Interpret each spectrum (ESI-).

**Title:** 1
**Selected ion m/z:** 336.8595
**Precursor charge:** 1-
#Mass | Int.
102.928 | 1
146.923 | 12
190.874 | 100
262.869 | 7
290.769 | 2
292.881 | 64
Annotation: Likely inorganic or metal-containing ion. Estimated probability 0.80. tR 5.1 min. Energy setting: 35.

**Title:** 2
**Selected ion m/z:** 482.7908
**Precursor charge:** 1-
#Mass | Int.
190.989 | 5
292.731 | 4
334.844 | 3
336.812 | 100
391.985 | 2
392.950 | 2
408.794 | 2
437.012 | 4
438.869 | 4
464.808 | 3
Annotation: Likely inorganic or metal-containing ion. Estimated probability 0.65. tR 5.1 min. Energy setting: 35.

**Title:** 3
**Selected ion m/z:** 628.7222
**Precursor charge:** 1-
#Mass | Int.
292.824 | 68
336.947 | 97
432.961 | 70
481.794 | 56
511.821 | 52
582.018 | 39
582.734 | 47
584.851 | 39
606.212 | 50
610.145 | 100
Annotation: Likely inorganic or metal-containing ion. Estimated probability 0.65. tR 5.1 min. Energy setting: 35.

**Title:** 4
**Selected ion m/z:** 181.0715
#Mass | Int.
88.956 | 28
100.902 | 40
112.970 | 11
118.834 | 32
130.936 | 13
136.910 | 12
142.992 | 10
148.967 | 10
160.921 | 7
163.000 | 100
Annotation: Tentative composition C6H13O6-. Much of the strong signal is not assigned to this ion. tR 5.1 min. Energy setting: 35.

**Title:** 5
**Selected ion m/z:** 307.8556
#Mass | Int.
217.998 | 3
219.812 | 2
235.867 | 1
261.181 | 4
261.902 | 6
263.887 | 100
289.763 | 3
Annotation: Likely inorganic or metal-containing ion. Estimated probability 0.65. tR 5.2 min. Energy setting: 35.

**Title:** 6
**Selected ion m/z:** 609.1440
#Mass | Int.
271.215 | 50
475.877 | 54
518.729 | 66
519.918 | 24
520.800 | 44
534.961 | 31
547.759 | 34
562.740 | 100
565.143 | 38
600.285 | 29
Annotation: Tentative composition C27H29O16-. A better scan would help confirm this. Much of the strong signal is not assigned to this ion. tR 5.2 min. Energy setting: 35.

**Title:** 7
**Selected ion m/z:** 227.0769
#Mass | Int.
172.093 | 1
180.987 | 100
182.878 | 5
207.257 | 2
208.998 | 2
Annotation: The ion is C7H15O8-. A better scan would help confirm this. Much of the strong signal is not assigned to this ion. tR 5.2 min. Energy setting: 35.

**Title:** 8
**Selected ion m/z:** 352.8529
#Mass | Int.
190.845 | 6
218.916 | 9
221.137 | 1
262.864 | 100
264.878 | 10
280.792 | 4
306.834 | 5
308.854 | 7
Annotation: Likely inorganic or metal-containing ion. Estimated probability 0.65. tR 5.3 min. Energy setting: 35.

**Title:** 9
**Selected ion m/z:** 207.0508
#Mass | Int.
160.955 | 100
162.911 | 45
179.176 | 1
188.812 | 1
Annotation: Tentative composition C7H11O7-. A better scan would help confirm this. Much of the strong signal is not assigned to this ion. The spectrum may be mixed. tR 5.3 min. Energy setting: 35.

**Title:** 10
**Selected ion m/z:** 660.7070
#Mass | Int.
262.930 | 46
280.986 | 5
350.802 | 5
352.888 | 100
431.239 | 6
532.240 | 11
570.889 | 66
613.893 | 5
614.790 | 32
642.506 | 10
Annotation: Likely inorganic or metal-containing ion. Estimated probability 0.65. tR 5.4 min. Energy setting: 35.

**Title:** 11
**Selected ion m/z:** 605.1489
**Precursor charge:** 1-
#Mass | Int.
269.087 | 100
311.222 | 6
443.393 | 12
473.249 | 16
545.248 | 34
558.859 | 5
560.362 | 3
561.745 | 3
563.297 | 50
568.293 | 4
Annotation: Tentative composition C28H29O15-. A better scan would help confirm this. Much of the strong signal is not assigned to this ion. tR 5.4 min. Energy setting: 35.

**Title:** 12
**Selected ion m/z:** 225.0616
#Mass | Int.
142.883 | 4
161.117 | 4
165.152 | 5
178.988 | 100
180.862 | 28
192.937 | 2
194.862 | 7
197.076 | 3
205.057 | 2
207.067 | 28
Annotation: The ion is C7H13O8-. A better scan would help confirm this. Much of the strong signal is not assigned to this ion. tR 5.4 min. Energy setting: 35.

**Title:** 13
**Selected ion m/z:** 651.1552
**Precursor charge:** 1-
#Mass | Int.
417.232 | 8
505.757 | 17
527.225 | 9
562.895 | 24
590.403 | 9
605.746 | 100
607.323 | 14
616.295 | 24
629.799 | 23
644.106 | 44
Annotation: Tentative composition C29H31O17-. This ion alone may not settle the call. Much of the strong signal is not assigned to this ion. tR 5.4 min. Energy setting: 35.

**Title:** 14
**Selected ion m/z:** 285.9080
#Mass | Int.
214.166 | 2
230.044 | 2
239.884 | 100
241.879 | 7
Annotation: Likely inorganic or metal-containing ion. Estimated probability 0.65. tR 5.5 min. Energy setting: 35.

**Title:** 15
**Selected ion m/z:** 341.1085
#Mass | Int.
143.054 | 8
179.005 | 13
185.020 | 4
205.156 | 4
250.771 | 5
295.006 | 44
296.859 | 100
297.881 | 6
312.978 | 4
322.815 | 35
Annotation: Tentative composition C12H21O11-. This ion alone may not settle the call. Much of the strong signal is not assigned to this ion. The spectrum may be mixed. tR 5.5 min. Energy setting: 35.

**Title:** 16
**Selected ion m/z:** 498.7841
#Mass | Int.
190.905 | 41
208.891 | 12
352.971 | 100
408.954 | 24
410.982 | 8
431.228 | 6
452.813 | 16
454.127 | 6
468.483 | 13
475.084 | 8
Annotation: Likely inorganic or metal-containing ion. Estimated probability 0.65. tR 5.5 min. Energy setting: 35.

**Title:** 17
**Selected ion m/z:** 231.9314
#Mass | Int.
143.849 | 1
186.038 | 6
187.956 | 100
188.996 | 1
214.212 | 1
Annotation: Likely inorganic or metal-containing ion. Estimated probability 0.65. The spectrum may be mixed. tR 5.6 min. Energy setting: 35.

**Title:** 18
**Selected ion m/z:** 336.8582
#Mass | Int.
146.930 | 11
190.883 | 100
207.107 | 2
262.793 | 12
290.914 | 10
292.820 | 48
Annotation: Likely inorganic or metal-containing ion. Estimated probability 0.65. tR 5.7 min. Energy setting: 35.

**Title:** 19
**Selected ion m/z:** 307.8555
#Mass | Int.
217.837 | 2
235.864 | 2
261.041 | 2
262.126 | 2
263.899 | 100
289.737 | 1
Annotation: Likely inorganic or metal-containing ion. Estimated probability 0.65. tR 5.7 min. Energy setting: 35.

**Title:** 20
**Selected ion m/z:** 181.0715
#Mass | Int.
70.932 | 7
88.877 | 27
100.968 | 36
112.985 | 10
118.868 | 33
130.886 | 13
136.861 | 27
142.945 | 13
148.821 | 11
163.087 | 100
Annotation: Tentative composition C6H13O6-. This ion alone may not settle the call. Much of the strong signal is not assigned to this ion. The spectrum may be mixed. tR 5.7 min. Energy setting: 35.

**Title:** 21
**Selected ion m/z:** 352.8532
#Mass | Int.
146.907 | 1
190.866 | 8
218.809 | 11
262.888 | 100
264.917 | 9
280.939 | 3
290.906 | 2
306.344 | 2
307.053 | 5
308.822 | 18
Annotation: Likely inorganic or metal-containing ion. Estimated probability 0.80. tR 5.8 min. Energy setting: 35.

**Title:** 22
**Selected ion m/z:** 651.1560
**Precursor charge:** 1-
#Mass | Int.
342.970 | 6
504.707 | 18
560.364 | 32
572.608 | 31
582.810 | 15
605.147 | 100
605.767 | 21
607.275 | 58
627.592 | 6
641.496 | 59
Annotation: Tentative composition C29H31O17-. Much of the strong signal is not assigned to this ion. tR 5.8 min. Energy setting: 35.

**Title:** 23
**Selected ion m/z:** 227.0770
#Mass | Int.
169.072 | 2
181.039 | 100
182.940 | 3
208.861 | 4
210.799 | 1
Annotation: Tentative composition C7H15O8-. This ion alone may not settle the call. Much of the strong signal is not assigned to this ion. tR 5.8 min. Energy setting: 35.

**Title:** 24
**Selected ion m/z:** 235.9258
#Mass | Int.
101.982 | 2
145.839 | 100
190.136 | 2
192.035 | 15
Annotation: Likely inorganic or metal-containing ion. Estimated probability 0.65. tR 5.9 min. Energy setting: 35.

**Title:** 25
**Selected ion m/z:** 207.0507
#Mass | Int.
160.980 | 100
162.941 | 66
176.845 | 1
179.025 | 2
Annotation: Tentative composition C7H11O7-. A better scan would help confirm this. Much of the strong signal is not assigned to this ion. tR 5.9 min. Energy setting: 35.

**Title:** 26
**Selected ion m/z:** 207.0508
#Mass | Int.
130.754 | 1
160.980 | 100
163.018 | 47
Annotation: Tentative composition C7H11O7-. A better scan would help confirm this. Much of the strong signal is not assigned to this ion. The spectrum may be mixed. tR 5.9 min. Energy setting: 35.

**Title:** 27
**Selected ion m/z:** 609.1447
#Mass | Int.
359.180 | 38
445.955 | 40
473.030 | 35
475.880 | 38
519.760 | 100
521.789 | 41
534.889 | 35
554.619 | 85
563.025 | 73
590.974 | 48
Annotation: Tentative composition C27H29O16-. Much of the strong signal is not assigned to this ion. tR 5.9 min. Energy setting: 35.

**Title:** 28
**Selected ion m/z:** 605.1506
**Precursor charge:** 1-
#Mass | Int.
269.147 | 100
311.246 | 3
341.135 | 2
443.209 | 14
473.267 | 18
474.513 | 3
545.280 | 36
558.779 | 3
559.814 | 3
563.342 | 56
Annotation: Tentative composition C28H29O15-. A better scan would help confirm this. Much of the strong signal is not assigned to this ion. tR 5.9 min. Energy setting: 35.

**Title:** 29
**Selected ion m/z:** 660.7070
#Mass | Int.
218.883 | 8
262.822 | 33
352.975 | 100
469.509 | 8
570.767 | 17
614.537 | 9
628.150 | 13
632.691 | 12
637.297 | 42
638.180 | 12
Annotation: Likely inorganic or metal-containing ion. Estimated probability 0.65. tR 6.0 min. Energy setting: 35.

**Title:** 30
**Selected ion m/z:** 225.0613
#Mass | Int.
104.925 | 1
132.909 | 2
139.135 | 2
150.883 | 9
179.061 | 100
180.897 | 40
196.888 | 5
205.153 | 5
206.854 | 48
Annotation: Tentative composition C7H13O8-. Much of the strong signal is not assigned to this ion. tR 6.0 min. Energy setting: 35.

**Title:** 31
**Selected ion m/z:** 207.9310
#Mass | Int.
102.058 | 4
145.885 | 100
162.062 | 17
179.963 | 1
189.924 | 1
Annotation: Likely inorganic or metal-containing ion. Estimated probability 0.65. tR 6.0 min. Energy setting: 35.

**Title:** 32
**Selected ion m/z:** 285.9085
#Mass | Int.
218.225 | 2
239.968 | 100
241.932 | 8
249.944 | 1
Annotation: Likely inorganic or metal-containing ion. Estimated probability 0.65. tR 6.2 min. Energy setting: 35.

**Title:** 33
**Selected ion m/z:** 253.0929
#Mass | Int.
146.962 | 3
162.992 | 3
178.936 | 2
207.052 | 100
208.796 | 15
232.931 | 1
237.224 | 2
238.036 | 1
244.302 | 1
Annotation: Ranked ion formulas (unconfirmed): C8H15F2N4OS- 0.89. The spectrum may be mixed. tR 6.2 min. Energy setting: 35.

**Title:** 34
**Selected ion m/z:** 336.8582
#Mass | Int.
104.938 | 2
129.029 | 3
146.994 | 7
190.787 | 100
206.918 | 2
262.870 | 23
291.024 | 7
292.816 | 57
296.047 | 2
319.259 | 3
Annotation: Likely inorganic or metal-containing ion. Estimated probability 0.65. tR 6.2 min. Energy setting: 35.

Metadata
Listed for the study as a whole: Petroselinum crispum, blank sample
MS platform: LTQ-FT (Thermo Fisher Scientific)
Sample: cultivar: Paramount; tissue: root; treatment: cultivation shelf grown; organism: Petroselinum crispum
Title: LC-MS analysis of parsley
